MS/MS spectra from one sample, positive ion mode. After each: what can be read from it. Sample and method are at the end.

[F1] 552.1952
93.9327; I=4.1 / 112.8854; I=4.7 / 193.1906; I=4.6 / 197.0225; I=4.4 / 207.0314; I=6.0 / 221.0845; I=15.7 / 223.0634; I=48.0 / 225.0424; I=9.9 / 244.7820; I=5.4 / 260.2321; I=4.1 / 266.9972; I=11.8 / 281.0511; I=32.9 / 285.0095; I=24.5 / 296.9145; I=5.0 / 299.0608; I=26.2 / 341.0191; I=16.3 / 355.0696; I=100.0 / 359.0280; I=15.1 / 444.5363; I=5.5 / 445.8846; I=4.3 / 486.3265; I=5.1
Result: No formula scored well. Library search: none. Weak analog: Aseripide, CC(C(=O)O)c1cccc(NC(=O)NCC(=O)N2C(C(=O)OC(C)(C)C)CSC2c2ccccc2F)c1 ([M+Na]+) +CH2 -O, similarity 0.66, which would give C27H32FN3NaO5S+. It comes off at 14.0 min.

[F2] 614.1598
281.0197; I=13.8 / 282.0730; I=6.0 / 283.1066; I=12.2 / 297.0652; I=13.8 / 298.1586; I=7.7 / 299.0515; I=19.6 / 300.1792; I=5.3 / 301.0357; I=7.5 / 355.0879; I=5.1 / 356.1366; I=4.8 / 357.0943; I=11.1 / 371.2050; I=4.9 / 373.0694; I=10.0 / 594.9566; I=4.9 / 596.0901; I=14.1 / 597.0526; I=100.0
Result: Reads as siloxane background ion. This scan alone may not settle the call. Confidence 0.93. It comes off at 14.2 min.

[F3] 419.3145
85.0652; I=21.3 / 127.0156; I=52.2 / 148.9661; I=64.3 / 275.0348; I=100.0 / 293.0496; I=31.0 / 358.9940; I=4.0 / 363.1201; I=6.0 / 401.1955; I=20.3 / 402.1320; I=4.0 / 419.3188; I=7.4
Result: Tentative composition C26H43O4+. This scan alone may not settle the call. Much of the strong signal is not assigned to this ion. It comes off at 14.4 min.

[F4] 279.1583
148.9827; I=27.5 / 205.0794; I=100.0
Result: Tentative composition C16H23O4+. This scan alone may not settle the call. Much of the strong signal is not assigned to this ion. It comes off at 14.8 min.

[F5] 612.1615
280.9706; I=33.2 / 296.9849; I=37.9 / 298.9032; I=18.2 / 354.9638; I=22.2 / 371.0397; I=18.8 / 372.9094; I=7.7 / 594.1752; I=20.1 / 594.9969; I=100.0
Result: Reads as siloxane background ion. This scan alone may not settle the call. Confidence 0.93. It comes off at 14.3 min.

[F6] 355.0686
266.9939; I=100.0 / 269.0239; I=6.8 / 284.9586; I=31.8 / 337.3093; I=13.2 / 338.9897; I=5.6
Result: Reads as siloxane background ion. This scan alone may not settle the call. Confidence 0.93. It comes off at 14.3 min.

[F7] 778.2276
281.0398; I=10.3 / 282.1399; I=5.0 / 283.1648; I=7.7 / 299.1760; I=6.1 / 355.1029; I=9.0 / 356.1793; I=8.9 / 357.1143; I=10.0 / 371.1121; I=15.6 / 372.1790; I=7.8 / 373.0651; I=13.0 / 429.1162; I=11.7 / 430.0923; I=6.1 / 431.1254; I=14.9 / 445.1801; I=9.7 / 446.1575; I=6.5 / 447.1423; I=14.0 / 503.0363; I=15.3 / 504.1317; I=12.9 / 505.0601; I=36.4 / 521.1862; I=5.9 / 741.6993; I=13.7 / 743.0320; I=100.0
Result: Reads as siloxane background ion. This scan alone may not settle the call. Confidence 0.93. It comes off at 13.8 min.

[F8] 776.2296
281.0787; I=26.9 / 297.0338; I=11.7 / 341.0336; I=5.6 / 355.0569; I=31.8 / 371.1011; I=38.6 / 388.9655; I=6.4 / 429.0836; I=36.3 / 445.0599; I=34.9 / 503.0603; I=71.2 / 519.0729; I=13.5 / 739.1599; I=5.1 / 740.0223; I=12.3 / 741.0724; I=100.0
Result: Reads as siloxane background ion. This scan alone may not settle the call. Confidence 0.93. It comes off at 13.8 min.

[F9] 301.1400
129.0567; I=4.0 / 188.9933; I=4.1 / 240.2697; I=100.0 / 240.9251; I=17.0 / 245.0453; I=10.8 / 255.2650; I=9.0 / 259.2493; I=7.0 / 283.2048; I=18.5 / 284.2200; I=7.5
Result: Tentative composition C16H22NaO4+. This scan alone may not settle the call. It comes off at 13.6 min.

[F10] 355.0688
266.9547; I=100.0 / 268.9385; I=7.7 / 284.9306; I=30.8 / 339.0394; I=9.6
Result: Reads as inorganic or metal-containing ion. Confidence 0.80. It comes off at 13.7 min.

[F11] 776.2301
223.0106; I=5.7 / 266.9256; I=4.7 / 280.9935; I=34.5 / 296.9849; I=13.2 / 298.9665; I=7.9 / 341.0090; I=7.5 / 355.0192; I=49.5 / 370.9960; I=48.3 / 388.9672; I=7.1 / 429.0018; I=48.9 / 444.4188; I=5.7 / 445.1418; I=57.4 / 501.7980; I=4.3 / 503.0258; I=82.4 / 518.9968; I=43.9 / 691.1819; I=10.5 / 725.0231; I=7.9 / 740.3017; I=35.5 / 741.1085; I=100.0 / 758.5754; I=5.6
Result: Reads as siloxane background ion. This scan alone may not settle the call. Confidence 0.93. It comes off at 14.3 min.

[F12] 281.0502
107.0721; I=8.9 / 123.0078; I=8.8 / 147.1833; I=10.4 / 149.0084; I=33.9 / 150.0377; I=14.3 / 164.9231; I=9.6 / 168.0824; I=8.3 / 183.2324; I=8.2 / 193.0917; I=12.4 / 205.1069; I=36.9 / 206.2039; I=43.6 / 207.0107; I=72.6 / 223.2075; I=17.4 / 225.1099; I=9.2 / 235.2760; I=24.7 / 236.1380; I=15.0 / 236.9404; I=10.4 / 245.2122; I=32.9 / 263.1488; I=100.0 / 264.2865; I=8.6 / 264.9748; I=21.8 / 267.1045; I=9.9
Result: Losses from the precursor: C5H8O4 to 149.0084. No formula scored well. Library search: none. It comes off at 14.2 min.

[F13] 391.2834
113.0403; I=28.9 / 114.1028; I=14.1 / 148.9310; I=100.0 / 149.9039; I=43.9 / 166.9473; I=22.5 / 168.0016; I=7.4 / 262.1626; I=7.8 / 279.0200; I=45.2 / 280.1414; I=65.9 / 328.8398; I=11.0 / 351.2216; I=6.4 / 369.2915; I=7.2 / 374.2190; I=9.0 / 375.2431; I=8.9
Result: Tentative composition C24H39O4+. This scan alone may not settle the call. Much of the strong signal is not assigned to this ion. It comes off at 14.6 min.

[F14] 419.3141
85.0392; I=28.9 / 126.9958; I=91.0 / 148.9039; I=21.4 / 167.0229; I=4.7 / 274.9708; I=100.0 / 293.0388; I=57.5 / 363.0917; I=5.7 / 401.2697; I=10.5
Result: The ion is C26H43O4+. This scan alone may not settle the call. Much of the strong signal is not assigned to this ion. It comes off at 13.4 min.

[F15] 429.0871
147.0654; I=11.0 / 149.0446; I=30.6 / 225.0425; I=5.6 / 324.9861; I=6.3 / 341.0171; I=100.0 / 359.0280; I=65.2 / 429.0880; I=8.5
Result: Reads as siloxane background ion. Confidence 0.95. It comes off at 13.7 min.

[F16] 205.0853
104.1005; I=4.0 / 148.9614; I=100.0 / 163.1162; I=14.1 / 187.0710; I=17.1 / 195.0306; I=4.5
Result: Tentative composition C12H13O3+. This scan alone may not settle the call. Much of the strong signal is not assigned to this ion. It comes off at 13.6 min.

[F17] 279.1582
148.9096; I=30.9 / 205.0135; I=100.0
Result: Tentative composition C16H23O4+. This scan alone may not settle the call. Much of the strong signal is not assigned to this ion. It comes off at 13.9 min.

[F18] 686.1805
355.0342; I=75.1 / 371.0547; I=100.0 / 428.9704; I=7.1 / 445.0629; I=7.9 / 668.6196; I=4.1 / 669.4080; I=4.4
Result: Reads as siloxane background ion. This scan alone may not settle the call. Confidence 0.93. It comes off at 14.8 min.

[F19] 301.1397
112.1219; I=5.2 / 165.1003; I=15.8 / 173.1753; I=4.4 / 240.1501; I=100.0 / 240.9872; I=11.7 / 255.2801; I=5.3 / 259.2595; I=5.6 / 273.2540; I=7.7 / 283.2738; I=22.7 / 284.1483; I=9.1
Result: Likely formula C16H22O4 ([M+Na]+, ion C16H22NaO4+). Likely class: Benzene and substituted derivatives. Another ion of the same compound would help confirm this. Confidence 0.70. It comes off at 14.3 min.
Peak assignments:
240.1501: C15H21NaO+•

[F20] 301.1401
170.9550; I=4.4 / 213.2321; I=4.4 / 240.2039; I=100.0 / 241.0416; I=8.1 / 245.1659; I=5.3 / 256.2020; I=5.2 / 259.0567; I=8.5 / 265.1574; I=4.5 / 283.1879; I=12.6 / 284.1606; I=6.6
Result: Tentative composition C16H22NaO4+. This scan alone may not settle the call. It comes off at 14.7 min.

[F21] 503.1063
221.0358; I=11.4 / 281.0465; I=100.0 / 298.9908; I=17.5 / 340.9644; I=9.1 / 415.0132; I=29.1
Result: Reads as siloxane background ion. This scan alone may not settle the call. Confidence 0.93. It comes off at 13.7 min.

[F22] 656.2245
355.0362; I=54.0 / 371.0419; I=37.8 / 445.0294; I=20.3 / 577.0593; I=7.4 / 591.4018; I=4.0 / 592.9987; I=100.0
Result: Reads as siloxane background ion. This scan alone may not settle the call. Confidence 0.93. It comes off at 14.2 min.

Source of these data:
Instrument: LTQ Velos ETD
Run type: blank
Method: LC-MS/MS lipidomics positive mode
Project: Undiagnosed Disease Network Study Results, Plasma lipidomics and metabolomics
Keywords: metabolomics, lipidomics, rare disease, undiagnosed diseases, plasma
